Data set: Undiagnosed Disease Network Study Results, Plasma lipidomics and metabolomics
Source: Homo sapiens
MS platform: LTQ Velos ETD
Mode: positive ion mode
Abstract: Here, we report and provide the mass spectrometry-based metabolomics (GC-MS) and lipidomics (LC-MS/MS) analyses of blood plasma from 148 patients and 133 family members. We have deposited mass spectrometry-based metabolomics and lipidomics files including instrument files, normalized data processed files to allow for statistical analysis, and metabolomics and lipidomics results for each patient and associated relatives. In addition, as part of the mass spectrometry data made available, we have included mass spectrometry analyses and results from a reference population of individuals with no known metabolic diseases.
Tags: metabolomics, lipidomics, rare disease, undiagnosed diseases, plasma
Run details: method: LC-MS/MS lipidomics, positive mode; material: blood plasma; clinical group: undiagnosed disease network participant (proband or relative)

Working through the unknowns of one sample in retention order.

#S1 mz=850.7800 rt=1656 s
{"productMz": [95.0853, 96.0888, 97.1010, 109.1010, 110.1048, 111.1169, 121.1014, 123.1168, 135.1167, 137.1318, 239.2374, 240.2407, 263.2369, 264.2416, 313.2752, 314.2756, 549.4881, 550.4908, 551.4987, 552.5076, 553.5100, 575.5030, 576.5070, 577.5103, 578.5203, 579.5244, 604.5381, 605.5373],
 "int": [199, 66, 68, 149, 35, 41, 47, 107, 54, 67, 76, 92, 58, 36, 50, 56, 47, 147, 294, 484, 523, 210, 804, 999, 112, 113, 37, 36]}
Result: Ion formula probably C53H102NO6+. The selected precursor is its M+2 isotope peak.

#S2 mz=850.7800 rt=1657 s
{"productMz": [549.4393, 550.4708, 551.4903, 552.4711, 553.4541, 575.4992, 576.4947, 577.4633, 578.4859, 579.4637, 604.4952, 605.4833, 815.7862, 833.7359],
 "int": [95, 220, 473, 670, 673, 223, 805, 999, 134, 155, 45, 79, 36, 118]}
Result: Ion formula probably C53H102NO6+. The selected precursor is its M+2 isotope peak.

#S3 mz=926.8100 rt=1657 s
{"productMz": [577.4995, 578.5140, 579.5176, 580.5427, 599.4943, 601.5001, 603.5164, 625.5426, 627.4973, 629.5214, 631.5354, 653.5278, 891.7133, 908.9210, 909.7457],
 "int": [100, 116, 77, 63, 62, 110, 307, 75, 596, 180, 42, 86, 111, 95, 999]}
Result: The ion is C59H106NO6+. The selected precursor is its M+2 isotope peak.

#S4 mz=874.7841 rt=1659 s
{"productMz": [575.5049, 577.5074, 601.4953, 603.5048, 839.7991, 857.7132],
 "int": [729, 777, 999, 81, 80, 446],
 "annotation": ["C37H67O4+", "C36H67NO4+•", "", "", "", ""]}
Result: Ion formula probably C55H104NO6+.

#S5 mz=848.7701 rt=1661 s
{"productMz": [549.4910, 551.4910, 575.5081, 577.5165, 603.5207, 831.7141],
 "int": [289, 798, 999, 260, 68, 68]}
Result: The ion is C53H102NO6+.

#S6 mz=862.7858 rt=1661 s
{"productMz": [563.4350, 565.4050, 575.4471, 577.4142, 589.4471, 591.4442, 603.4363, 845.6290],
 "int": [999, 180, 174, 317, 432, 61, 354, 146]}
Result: Ion formula probably C54H104NO6+. A better scan would help confirm this. Some main peaks are unassigned, so the spectrum may be mixed.

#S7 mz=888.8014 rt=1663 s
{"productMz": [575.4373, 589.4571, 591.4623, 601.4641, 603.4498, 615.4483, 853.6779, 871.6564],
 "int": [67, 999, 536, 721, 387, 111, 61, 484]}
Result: Ion formula probably C56H106NO6+. A better scan would help confirm this. Some main peaks are unassigned, so the spectrum may be mixed.

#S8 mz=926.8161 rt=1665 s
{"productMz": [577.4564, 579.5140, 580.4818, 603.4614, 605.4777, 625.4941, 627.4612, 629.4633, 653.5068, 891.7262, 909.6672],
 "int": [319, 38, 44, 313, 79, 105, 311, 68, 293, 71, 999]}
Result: Ion formula probably C59H108NO6+. A better scan would help confirm this. Some main peaks are unassigned, so the spectrum may be mixed.
